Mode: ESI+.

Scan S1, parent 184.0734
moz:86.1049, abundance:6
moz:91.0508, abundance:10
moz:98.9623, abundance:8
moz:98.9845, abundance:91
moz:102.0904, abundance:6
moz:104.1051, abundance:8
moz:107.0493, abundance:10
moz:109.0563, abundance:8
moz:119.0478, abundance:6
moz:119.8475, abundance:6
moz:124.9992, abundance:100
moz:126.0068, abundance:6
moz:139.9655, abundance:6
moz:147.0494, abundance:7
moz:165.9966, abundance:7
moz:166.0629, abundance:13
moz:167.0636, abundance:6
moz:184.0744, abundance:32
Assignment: [M]+ of C5H15NO4P, probably Phosphocholine, C[N+](C)(C)CCOP(=O)([O-])O. Eluted at 19 s.
Assigned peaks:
98.9845 H4O4P+ loss of C5H11N
102.0904 C5H12NO+ loss of H3O3P
124.9992 C2H6O4P+ loss of C3H9N
166.0629 C5H13NO3P+ loss of H2O
184.0744 precursor
Structure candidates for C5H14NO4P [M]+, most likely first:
Phosphocholine, C[N+](C)(C)CCOP(=O)([O-])O 86%
something else 14%

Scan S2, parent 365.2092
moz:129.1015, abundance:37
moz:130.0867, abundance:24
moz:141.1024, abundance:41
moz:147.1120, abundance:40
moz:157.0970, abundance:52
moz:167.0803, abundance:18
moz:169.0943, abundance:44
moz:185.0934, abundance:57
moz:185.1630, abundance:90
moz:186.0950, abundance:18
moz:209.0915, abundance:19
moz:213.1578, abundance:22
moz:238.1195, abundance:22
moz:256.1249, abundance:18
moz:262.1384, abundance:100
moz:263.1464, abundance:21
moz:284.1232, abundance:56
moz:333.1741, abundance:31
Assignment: Small ions: 130.0867 C6H12NO2+. No formula scored well. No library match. Eluted at 57 s.

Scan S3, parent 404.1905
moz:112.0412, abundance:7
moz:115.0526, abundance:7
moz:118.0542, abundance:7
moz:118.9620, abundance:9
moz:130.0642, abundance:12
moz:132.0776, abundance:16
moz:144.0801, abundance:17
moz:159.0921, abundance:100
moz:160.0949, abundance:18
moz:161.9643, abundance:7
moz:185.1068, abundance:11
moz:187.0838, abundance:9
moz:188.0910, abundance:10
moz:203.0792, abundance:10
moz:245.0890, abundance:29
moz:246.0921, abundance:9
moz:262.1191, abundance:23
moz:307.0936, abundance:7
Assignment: C19H26N5O5+; most likely C19H25N5O5 as [M+H]+. No structure assigned. A better scan would help confirm this. Eluted at 130 s.
Assigned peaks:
115.0526 C9H7+
130.0642 C9H8N+
144.0801 C10H10N+
159.0921 C10H11N2+
185.1068 C12H13N2+
245.0890 C8H13N4O5+
262.1191 C13H16N3O3+

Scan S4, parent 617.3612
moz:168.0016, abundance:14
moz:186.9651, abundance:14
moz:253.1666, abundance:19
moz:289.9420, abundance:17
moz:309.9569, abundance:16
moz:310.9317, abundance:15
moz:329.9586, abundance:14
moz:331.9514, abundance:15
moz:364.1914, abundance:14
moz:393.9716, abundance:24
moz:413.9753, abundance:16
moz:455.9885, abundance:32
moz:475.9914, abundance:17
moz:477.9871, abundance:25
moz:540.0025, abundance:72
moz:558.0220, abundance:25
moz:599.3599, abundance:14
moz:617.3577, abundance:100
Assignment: Ion formula probably C26H49N8O9+. A better scan would help confirm this. Much of the strong signal is not assigned to this ion. Eluted at 189 s.

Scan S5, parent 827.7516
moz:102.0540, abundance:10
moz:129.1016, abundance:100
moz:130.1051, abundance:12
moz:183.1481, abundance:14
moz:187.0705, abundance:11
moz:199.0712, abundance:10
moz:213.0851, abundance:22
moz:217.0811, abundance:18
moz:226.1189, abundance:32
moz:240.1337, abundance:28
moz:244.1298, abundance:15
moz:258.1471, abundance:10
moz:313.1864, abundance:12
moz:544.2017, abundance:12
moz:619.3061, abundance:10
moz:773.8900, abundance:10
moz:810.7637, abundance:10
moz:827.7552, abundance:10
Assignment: Small ions: 102.0540 C4H8NO2+. No formula scored well. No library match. Eluted at 227 s.

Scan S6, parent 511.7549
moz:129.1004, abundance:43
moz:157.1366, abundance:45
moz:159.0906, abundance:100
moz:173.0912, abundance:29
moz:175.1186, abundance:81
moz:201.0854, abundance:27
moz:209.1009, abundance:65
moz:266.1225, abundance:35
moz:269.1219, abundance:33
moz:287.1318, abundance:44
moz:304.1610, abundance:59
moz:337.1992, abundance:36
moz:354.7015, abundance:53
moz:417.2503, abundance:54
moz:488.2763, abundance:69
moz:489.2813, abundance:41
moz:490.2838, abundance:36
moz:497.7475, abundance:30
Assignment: No formula scored well. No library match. Eluted at 228 s.

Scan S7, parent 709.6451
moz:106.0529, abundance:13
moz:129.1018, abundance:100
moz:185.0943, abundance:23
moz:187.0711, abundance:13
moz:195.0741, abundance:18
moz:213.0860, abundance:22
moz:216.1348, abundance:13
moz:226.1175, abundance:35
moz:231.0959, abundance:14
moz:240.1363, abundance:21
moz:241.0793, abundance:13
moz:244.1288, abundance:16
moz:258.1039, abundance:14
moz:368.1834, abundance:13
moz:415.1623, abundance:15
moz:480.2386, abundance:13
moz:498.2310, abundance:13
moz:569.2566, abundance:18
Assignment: Tentative formulas, best first: C43H85N2O5+ 0.20. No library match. Eluted at 248 s.

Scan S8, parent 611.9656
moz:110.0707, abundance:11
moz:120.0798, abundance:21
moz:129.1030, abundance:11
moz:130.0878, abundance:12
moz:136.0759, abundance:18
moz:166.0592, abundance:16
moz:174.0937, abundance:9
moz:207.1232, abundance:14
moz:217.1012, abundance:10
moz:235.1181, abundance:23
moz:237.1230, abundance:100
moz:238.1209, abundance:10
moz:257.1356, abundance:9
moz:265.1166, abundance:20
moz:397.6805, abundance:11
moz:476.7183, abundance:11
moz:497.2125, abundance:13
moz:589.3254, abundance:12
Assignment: Small ions: 129.1030 C6H13N2O+. No formula scored well. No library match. Eluted at 251 s.

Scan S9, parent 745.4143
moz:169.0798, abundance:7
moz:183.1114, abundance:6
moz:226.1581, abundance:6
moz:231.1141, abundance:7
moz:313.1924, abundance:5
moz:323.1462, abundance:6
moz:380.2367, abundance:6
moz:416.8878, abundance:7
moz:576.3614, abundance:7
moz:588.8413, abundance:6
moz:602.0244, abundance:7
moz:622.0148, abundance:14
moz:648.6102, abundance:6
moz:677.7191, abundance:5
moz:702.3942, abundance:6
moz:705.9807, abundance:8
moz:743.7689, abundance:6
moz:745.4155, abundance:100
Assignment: Ion formula probably C32H66NaO17+. Another ion of the same compound would help confirm this. Eluted at 254 s.

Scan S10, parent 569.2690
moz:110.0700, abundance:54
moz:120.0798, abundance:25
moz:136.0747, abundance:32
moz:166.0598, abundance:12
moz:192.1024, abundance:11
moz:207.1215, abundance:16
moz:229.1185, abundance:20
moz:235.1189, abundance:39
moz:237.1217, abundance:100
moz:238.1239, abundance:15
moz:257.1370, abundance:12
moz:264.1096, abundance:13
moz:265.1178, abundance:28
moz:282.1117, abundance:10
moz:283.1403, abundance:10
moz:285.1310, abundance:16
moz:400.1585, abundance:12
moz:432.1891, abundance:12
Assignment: No formula scored well. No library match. Eluted at 273 s.

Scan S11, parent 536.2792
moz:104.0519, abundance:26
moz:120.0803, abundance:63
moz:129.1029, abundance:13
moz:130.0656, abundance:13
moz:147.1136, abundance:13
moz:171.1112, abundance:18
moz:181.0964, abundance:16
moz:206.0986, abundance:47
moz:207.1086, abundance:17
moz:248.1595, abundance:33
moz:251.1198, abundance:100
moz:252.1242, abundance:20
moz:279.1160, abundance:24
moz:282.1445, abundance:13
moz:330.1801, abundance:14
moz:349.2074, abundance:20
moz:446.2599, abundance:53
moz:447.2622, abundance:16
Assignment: Small ions: 130.0656 C9H8N+, 129.1029 C6H13N2O+, 120.0803 C8H10N+. Possible markers: 120.0803 (phenylalanine immonium). No formula scored well. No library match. Eluted at 281 s.

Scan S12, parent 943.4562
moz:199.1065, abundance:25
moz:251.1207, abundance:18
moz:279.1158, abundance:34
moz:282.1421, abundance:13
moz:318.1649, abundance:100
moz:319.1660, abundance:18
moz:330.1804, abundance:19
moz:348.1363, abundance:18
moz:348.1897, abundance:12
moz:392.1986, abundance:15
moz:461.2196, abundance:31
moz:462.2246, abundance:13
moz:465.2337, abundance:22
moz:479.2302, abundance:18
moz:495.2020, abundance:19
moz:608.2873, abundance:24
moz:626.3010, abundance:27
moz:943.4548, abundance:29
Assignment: Ion formula probably C45H67N8O12S+. Eluted at 312 s.

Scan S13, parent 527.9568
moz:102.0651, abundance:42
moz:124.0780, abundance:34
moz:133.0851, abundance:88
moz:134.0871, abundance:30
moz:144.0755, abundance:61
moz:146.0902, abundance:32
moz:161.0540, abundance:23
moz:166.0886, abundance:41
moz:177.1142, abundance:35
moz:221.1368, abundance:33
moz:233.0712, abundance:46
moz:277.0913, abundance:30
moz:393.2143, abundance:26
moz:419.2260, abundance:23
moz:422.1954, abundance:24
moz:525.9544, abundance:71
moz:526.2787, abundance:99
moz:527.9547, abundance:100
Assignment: Small ions: 144.0755 C5H10N3O2+, 102.0651 C3H8N3O+. No formula scored well. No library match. Eluted at 320 s.

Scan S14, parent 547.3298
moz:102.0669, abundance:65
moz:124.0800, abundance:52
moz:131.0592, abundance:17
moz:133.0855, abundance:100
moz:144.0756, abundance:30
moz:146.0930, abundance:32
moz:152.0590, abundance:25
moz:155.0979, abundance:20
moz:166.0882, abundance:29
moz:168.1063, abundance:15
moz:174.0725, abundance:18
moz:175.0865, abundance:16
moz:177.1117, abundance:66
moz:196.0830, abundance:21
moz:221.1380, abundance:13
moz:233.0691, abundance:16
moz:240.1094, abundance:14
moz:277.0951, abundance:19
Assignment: Tentatively dodecaethylene glycol, OCCOCCOCCOCCOCCOCCOCCOCCOCCOCCOCCOCCO (C24H50O13, [M+H]+). Much of the strong signal is not assigned to this ion. Eluted at 380 s.

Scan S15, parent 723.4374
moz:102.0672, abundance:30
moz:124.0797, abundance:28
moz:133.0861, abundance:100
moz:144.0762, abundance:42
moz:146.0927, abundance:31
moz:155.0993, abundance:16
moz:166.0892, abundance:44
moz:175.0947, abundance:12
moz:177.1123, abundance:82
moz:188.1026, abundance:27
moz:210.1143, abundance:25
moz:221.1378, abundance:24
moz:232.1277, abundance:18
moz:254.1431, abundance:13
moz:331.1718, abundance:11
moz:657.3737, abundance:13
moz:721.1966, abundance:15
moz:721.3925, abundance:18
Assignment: [M+H]+ of C32H66O17; probably HO-PEG16-OH, OCCOCCOCCOCCOCCOCCOCCOCCOCCOCCOCCOCCOCCOCCOCCOCCO or a near isomer. Eluted at 381 s.
Assigned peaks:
133.0861 C6H13O3+
175.0947 C8H15O4+
177.1123 C8H17O4+
221.1378 C10H21O5+
331.1718 C16H27O7+
Structure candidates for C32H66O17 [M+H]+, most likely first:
HO-PEG16-OH, OCCOCCOCCOCCOCCOCCOCCOCCOCCOCCOCCOCCOCCOCCOCCOCCO 44%
something else 56%

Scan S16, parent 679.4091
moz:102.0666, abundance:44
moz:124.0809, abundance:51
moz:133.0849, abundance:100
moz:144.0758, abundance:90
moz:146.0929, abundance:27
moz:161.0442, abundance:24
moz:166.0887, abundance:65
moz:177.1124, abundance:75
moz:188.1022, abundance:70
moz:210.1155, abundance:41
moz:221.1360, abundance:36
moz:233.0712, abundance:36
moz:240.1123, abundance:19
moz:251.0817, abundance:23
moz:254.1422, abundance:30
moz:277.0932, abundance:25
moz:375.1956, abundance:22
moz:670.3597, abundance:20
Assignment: Ion formula probably C30H63O16+. A better scan would help confirm this. Eluted at 381 s.

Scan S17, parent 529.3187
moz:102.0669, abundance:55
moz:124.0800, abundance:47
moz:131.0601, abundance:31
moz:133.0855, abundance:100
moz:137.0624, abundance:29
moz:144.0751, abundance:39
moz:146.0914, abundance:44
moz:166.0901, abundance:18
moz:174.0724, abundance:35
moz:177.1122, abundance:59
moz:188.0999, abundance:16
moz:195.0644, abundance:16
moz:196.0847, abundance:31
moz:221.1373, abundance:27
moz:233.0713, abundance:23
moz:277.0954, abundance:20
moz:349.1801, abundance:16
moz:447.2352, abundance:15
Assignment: Ion formula probably C24H49O12+. Another ion of the same compound would help confirm this. Much of the strong signal is not assigned to this ion. Eluted at 382 s.

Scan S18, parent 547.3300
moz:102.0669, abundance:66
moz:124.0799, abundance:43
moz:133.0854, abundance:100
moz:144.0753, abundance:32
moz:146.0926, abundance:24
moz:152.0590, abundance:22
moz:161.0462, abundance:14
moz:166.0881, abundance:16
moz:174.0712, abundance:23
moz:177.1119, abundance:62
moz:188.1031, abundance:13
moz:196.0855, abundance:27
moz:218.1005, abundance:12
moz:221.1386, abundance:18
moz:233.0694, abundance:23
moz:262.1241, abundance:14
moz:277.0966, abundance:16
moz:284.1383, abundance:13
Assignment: Tentatively dodecaethylene glycol, OCCOCCOCCOCCOCCOCCOCCOCCOCCOCCOCCOCCO (C24H50O13, [M+H]+). Eluted at 383 s.
Assigned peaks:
133.0854 C6H13O3+
177.1119 C8H17O4+
221.1386 C10H21O5+
Structure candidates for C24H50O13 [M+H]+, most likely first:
dodecaethylene glycol, OCCOCCOCCOCCOCCOCCOCCOCCOCCOCCOCCOCCO 67%
something else 33%

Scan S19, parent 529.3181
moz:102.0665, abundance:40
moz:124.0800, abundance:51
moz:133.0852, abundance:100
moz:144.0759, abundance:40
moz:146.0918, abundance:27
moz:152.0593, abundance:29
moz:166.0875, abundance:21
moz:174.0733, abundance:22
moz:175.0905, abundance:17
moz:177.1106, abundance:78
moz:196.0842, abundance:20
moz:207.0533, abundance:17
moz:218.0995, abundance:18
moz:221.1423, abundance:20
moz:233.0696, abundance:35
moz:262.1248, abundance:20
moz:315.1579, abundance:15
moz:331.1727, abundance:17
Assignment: Ion formula probably C24H49O12+. Another ion of the same compound would help confirm this. Much of the strong signal is not assigned to this ion. Eluted at 385 s.

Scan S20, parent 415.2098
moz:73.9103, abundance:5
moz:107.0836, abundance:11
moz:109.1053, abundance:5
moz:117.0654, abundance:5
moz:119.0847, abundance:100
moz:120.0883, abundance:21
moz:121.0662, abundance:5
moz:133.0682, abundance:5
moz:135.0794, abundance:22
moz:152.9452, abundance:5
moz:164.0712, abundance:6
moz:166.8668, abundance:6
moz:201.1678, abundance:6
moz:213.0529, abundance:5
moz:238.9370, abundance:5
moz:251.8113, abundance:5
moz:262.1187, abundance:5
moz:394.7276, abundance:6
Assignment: C24H31O6+; most likely C24H30O6 as [M+H]+. No structure assigned. Eluted at 467 s.
Assigned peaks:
119.0847 C9H11+
135.0794 C9H11O+
213.0529 C13H9O3+

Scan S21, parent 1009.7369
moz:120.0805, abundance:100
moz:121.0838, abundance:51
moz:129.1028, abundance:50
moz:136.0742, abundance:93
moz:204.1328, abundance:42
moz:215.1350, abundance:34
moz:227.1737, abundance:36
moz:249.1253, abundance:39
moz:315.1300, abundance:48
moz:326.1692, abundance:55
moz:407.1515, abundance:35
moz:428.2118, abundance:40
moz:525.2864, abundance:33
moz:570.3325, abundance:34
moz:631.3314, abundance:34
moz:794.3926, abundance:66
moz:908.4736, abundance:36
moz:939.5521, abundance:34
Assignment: Small ions: 129.1028 C6H13N2O+, 120.0805 C8H10N+. Possible markers: 120.0805 (phenylalanine immonium). No formula scored well. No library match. Eluted at 498 s.

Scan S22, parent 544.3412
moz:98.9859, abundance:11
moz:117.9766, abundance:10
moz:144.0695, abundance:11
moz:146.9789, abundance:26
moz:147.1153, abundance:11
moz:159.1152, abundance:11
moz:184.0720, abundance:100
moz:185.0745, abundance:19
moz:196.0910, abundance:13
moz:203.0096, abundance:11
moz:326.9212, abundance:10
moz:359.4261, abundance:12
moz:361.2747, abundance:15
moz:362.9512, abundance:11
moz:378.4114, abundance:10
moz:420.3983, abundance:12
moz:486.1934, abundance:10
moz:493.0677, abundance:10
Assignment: Tentatively the lipid LPC 20:4 (C28H50NO7P, [M+H]+). A better scan would help confirm this. Eluted at 504 s.
Assigned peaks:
147.1153 C11H15+
159.1152 C12H15+
184.0720 C5H15NO4P+
203.0096 C7H8O5P+
361.2747 C23H37O3+

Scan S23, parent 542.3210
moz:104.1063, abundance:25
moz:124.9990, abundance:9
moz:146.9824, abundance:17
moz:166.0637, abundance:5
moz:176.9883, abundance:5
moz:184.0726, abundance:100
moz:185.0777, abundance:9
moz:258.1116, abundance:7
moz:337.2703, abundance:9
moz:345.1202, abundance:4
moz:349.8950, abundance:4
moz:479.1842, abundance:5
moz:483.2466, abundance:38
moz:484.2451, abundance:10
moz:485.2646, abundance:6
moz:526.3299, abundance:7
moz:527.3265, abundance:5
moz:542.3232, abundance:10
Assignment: Ion formula probably C26H50NNaO7P+. Eluted at 510 s.
Assigned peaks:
104.1063 C5H14NO+
258.1116 C15H16NO3+
483.2466 C23H41NaO7P+ loss of C3H9N
484.2451 C22H40NNaO7P+ loss of C4H10
485.2646 C23H43NaO7P+ loss of C3H7N
542.3232 precursor

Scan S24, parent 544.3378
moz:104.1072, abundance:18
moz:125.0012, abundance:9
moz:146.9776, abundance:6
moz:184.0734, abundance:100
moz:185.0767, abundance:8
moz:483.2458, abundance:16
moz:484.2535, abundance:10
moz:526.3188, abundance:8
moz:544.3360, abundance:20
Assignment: Tentatively the lipid LPC 20:4 (C28H50NO7P, [M+H]+). Eluted at 511 s.
Assigned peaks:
104.1072 C5H14NO+
184.0734 C5H15NO4P+
544.3360 precursor

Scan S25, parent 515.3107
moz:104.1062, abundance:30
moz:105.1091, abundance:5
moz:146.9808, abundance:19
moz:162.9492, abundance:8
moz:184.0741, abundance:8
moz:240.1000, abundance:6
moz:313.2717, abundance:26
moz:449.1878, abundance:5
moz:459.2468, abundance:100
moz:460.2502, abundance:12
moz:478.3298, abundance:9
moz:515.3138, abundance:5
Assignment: Mass differences fit C4H8 to 459.2468. Small ions: 104.1062 C5H14NO+. Possible markers: 104.1062 (choline). No formula scored well. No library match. Eluted at 521 s.

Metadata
Source: Homo sapiens
Acquired on: maXis
Method: aqueous extract, maXis
Material: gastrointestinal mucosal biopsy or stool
Title: Human dataset
Keywords: Human, Gastrointestinal tract
Accession: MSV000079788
